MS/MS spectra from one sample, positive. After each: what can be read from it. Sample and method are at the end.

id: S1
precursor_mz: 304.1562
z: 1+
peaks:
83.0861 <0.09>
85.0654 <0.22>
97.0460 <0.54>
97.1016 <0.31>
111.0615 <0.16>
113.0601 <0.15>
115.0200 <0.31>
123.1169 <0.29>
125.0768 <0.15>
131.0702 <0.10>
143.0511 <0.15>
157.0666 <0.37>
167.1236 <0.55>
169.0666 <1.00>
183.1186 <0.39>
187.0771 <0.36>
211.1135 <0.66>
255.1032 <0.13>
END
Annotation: Low-mass fragments fit 123.1169 C9H15+, 113.0601 C6H9O2+, 97.1016 C7H13+, 85.0654 C5H9O+, 83.0861 C6H11+. Eluted at 8.4 min.

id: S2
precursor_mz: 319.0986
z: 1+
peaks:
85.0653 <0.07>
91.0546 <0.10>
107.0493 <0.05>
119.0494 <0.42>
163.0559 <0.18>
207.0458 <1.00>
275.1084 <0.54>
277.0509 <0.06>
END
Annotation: Ranked ion formulas (unconfirmed): C17H16FO5+ 0.40. Mass differences fit CO2 to 275.1084. Low-mass fragments fit 107.0493 C7H7O+, 91.0546 C7H7+, 85.0653 C5H9O+. Eluted at 8.5 min.

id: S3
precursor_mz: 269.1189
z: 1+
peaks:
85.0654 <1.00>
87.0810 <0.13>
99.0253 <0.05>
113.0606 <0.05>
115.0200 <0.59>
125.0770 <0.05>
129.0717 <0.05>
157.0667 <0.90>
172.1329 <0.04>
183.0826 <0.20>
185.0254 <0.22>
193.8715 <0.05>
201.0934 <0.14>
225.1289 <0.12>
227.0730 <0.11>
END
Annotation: Mass differences fit C3H6 to 227.0730, CO2 to 225.1289. Low-mass fragments fit 87.0810 C5H11O+, 85.0654 C5H9O+. Eluted at 8.7 min.

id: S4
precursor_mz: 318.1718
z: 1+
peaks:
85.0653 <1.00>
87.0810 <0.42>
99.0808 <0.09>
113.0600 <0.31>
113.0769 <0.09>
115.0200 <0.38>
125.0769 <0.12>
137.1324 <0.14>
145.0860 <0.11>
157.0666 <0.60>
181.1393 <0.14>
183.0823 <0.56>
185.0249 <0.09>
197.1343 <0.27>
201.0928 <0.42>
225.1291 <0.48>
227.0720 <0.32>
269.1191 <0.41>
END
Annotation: Low-mass fragments fit 137.1324 C10H17+, 113.0600 C6H9O2+, 99.0808 C6H11O+, 87.0810 C5H11O+, 85.0653 C5H9O+. Eluted at 8.7 min.

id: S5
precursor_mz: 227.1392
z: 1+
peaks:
86.0606 <0.29> C4H8NO+
86.0970 <0.83> C5H12N+
90.9771 <0.45>
98.0605 <0.04> C5H8NO+
100.0761 <0.12> C5H10NO+
113.9638 <0.06>
114.0553 <0.05> C5H8NO2+
114.0916 <0.12> C6H12NO+
125.0712 <0.04> C6H9N2O+
153.1385 <0.12> C9H17N2+ (C2H2O3 lost)
154.1590 <0.08>
167.1180 <0.06> C9H15N2O+ (C2H4O2 lost)
181.1335 <0.22> C10H17N2O+ (CH2O2 lost)
182.1538 <0.12>
199.1441 <0.08> C10H19N2O2+ (CO lost)
199.1799 <0.06>
209.1288 <0.04> C11H17N2O2+ (H2O lost)
227.1390 <1.00> C11H19N2O3+ precursor
END
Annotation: C11H19N2O3+; most likely C11H18N2O3 as [M+H]+. No structure assigned. Likely class: Carboxylic acids and derivatives. Estimated probability 0.83. Eluted at 11.3 min.
Possible structures for C11H18N2O3 [M+H]+ (probability): cyclo(L-Leu-L-4-Hyp), CC(C)CC1NC(=O)C2CC(O)CN2C1=O (15%); CC(C)CC1NC(=O)C2C(O)CCN2C1=O (11%); CCC(C)C1NC(=O)C2CC(O)CN2C1=O (6%); CCC(C)C1NC(=O)C2C(O)CCN2C1=O (4%); CC(C)CC1N=C(O)C2CCC(O)N2C1=O (3%); not listed (61%)

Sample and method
Source: Alteromonas
Mass spectrometer: Q Exactive
Preparation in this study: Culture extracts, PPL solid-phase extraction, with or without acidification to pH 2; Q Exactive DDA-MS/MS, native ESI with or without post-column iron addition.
Sample: medium: iron-free medium; method: native ESI with post-column iron addition; genotype: wild type; extract: PPL SPE, acidified to pH 2
Study: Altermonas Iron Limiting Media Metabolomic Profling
